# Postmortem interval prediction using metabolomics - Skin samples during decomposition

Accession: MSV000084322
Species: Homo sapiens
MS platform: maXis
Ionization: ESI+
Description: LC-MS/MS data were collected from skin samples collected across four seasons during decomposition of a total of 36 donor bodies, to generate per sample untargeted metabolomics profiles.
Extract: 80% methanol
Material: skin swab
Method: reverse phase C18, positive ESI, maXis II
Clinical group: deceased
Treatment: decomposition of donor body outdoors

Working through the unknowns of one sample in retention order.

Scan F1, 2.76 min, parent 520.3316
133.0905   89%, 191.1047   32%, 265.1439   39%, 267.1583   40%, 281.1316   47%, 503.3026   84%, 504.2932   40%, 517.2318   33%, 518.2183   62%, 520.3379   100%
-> Ion formula probably C22H50NO12+. This scan alone may not settle the call.

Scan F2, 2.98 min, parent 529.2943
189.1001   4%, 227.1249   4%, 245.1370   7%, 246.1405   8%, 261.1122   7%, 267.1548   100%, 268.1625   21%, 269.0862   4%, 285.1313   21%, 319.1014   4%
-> Candidate ion formulas, none certain: C26H45N2O7S+ 0.10. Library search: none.

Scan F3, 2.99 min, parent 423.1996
161.0649   6%, 163.0727   16%, 167.0690   100% [C9H11O3+], 168.0748   16%, 187.0635   6%, 193.0870   24% [C11H13O3+], 355.1511   14% [C21H23O5+ (loss of CH8O3)], 387.1827   12% [C22H27O6+ (loss of 2 H2O)], 388.1760   6%, 405.1914   28% [C22H29O7+ (loss of H2O)]
-> [M+H]+ of C22H30O8; best candidate, uncertain: 5,5'-Dimethoxysecoisolariciresinol, COc1cc(CC(CO)C(CO)Cc2cc(OC)c(O)c(OC)c2)cc(OC)c1O. Likely class: Dibenzylbutane lignans.
Chance of each structure for C22H30O8 [M+H]+: 5,5'-Dimethoxysecoisolariciresinol, COc1cc(CC(CO)C(CO)Cc2cc(OC)c(O)c(OC)c2)cc(OC)c1O (0.55); none of these (0.45)

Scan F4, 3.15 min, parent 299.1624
97.0711   9%, 107.0223   12%, 107.0485   100% [C7H7O+ (loss of C12H16O2)], 108.0533   9%, 117.0926   8% [C6H13O2+ (loss of C13H10O)], 239.2359   7%, 268.0720   7%, 281.1723   17%, 297.1483   10%, 299.1623   16% [C19H23O3+ (precursor)]
-> Ion formula probably C19H23O3+.

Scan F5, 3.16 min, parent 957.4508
107.0482   27% [C7H7O+], 133.0613   10%, 161.0977   11% [C11H13O+], 173.0973   11% [C12H13O+], 187.1105   25% [C13H15O+], 281.1543   55% [C19H21O2+], 299.1676   15%, 317.1706   100%, 318.1764   24%, 479.2079   13%
-> Composition C50H69O18+; not identified further. This scan alone may not settle the call.
Chance of each structure for C25H34O9 [2M+H]+: OCC1OC(OC(CCc2ccc(O)cc2)CC(O)CCc2ccc(O)cc2)C(O)C(O)C1O (0.25); none of these (0.75)

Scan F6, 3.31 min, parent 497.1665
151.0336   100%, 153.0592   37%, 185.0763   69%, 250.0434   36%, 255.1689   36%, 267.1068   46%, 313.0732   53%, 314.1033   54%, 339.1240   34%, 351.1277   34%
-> Ion formula probably C23H29O12+. This scan alone may not settle the call. Some main peaks are unassigned, so the spectrum may be mixed.

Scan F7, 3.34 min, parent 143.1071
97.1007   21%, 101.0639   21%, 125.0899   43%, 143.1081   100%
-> Ion formula probably C8H15O2+.

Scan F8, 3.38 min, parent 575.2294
233.0645   8%, 261.1076   14% [C13H18NaO4+], 335.1661   6%, 337.0957   18% [C16H17O8+], 338.1063   6%, 351.1778   4%, 351.2092   5%, 365.0237   6% [C17H10NaO8+], 365.1373   100%, 366.1434   18%
-> Ion formula probably C31H36NaO9+. This scan alone may not settle the call.

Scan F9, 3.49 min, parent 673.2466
137.0602   4% [C8H9O2+], 163.0793   4%, 181.0482   100% [C9H9O4+], 182.0525   8%, 199.0598   18% [C9H11O5+], 313.0789   5% [C10H17O11+], 325.0911   7% [C15H17O8+], 331.1511   10%, 343.1081   18% [C26H15O+], 343.1559   5% [C20H23O5+]
-> Ion formula probably C34H41O14+. Likely class: Tannins.

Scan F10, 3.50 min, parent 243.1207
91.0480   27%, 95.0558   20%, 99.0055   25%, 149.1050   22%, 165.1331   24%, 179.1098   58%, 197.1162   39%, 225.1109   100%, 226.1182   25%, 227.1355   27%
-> Ion formula probably C12H19O5+. Some main peaks are unassigned, so the spectrum may be mixed.

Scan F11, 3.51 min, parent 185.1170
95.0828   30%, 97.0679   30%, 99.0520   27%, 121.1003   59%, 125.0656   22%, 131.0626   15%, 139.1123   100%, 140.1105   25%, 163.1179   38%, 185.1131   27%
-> Ion C10H17O3+, likely [M+H]+ of C10H16O3; structure open. Some main peaks are unassigned, so the spectrum may be mixed.

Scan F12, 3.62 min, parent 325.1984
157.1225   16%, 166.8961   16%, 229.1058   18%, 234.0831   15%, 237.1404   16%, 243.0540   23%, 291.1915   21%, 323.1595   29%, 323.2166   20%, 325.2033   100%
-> Ion formula probably C18H29O5+. This scan alone may not settle the call. Some main peaks are unassigned, so the spectrum may be mixed.

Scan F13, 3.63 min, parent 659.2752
107.0495   14% [C7H7O+], 181.0104   13%, 181.0477   100% [C9H9O4+], 187.1004   14%, 281.1545   11% [C19H21O2+], 317.1727   9% [C19H25O4+], 337.1031   19%, 343.1039   50% [C15H19O9+], 344.0869   18%, 347.1198   10% [C11H23O12+]
-> Ion C34H43O13+, likely [M+H]+ of C34H42O13; structure open. This scan alone may not settle the call.
Chance of each structure for C34H42O13 [M+H]+: COc1cc(C(=O)OCC2OC(OC(CCc3ccc(O)cc3)CC(O)CCc3ccc(O)cc3)C(O)C(O)C2O)cc(OC)c1O (in silico) (0.11); none of these (0.89)

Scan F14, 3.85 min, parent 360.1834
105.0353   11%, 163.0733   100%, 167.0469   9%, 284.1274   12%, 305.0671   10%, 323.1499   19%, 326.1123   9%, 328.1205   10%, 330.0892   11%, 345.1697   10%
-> Composition C20H26NO5+; not identified further. This scan alone may not settle the call. Some main peaks are unassigned, so the spectrum may be mixed.

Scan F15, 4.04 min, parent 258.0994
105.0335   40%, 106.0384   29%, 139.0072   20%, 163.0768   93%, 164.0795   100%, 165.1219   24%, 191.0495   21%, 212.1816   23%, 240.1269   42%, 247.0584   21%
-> No confident formula. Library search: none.

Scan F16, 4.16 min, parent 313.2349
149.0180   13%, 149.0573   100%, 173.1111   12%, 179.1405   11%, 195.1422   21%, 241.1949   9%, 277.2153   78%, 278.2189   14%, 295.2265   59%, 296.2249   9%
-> Composition C18H33O4+; not identified further. This scan alone may not settle the call. Some main peaks are unassigned, so the spectrum may be mixed.

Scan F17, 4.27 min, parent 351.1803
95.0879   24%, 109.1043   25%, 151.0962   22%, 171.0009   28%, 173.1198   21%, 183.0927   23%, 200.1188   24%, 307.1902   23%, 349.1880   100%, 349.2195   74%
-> Precursor loses CO2 to 307.1902. No confident formula. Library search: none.

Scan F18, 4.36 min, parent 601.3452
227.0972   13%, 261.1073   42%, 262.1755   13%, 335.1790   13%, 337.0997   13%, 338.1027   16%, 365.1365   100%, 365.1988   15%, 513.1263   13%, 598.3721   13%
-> Ion formula probably C38H49O6+. This scan alone may not settle the call. Some main peaks are unassigned, so the spectrum may be mixed.

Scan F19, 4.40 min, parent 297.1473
95.0875   10%, 107.0490   100% [C7H7O+ (loss of C12H14O2)], 108.0574   10%, 133.0683   25%, 209.1181   13% [C12H17O3+ (loss of C7H4)], 260.2100   12%, 277.2118   14%, 279.2435   9%, 295.1805   21%, 295.2320   21%
-> Ion C19H21O3+, likely [M+H]+ of C19H20O3; structure open.

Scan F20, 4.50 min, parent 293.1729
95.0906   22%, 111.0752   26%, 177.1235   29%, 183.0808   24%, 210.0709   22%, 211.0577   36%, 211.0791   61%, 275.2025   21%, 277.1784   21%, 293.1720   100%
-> Ion formula probably C17H25O4+. This scan alone may not settle the call. Some main peaks are unassigned, so the spectrum may be mixed.

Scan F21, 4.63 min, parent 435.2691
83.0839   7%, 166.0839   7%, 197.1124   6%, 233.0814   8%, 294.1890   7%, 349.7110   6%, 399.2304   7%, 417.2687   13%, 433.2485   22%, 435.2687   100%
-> Low-mass fragments fit 83.0839 C6H11+. No confident formula. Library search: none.

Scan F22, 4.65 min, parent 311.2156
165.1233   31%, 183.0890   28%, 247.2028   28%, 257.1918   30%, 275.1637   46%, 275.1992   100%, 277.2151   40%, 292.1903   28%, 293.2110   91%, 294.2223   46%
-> Precursor loses CH2O2 + H2O to 247.2028. No confident formula. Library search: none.

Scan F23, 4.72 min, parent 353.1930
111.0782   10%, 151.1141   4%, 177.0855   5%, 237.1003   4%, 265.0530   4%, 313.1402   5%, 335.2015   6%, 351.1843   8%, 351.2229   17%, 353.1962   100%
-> Composition C17H30NaO6+; not identified further. Another ion of the same compound would help confirm this.

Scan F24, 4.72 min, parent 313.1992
105.0283   7%, 149.0601   100% [C9H9O2+ (loss of C8H20O3)], 171.1018   8% [C9H15O3+ (loss of C8H14O2)], 189.1113   12% [C9H17O4+ (loss of C8H12O)], 277.2172   5%, 279.2025   13%, 294.2083   7%, 295.1997   6%, 295.2310   9%, 297.2065   6%
-> Ion formula probably C17H29O5+. Another ion of the same compound would help confirm this.

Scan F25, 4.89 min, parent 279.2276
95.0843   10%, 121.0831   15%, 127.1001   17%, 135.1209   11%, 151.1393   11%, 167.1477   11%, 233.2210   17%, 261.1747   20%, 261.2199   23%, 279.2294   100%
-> Precursor loses H2O to 261.2199, CH2O2 to 233.2210. No confident formula. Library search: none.

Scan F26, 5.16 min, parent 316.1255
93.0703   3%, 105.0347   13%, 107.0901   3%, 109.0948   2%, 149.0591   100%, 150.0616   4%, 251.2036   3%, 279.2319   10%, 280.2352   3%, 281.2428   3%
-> Ion formula probably C18H19O5+. The selected precursor is its M+1 isotope peak.

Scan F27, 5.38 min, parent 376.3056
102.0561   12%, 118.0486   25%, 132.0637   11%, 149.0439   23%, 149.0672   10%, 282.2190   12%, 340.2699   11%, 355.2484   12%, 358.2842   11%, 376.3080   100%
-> Composition C20H42NO5+; not identified further. This scan alone may not settle the call.

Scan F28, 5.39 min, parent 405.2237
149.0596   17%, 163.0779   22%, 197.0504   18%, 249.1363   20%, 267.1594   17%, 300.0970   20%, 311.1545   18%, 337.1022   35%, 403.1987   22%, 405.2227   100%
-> Ion formula probably C21H34NaO6+. Another ion of the same compound would help confirm this. Some main peaks are unassigned, so the spectrum may be mixed.

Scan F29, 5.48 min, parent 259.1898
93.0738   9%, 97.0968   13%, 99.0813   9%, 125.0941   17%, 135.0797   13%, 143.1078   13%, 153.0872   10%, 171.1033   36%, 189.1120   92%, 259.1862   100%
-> Candidate ion formulas, none certain: C14H27O4+ 0.84. If right, neutral C14H26O4, [M+H]+. Assuming C14H27O4+: peaks explained: 189.1120 C9H17O4+, 171.1033 C9H15O3+, 143.1078 C8H15O2+, 135.0797 C9H11O+, 99.0813 C6H11O+. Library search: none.

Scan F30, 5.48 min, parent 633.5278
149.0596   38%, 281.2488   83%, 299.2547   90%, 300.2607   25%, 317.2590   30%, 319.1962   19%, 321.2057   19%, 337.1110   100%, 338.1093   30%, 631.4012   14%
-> Composition C36H73O8+; not identified further. This scan alone may not settle the call. Some main peaks are unassigned, so the spectrum may be mixed.
